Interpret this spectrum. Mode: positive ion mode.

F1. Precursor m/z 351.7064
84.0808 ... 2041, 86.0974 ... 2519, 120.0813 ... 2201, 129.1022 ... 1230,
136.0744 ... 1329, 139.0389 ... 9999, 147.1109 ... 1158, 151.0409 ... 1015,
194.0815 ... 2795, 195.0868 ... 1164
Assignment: By mass alone: 139.0389 C7H7O3+, 129.1022 C6H13N2O+, 84.0808 C5H10N+. Commonly read as 84.0808 (lysine or pipecolate immonium), though other structures fit. Elutes at 2.7 min.

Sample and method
Species: Homo sapiens
MS platform: maXis
Preparation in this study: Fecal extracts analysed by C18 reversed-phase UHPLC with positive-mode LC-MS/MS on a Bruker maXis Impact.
Sample: treatment: baseline before ketone supplementation; time: baseline; material: feces; method: C18 RP-UHPLC, positive mode, Bruker maXis Impact
Data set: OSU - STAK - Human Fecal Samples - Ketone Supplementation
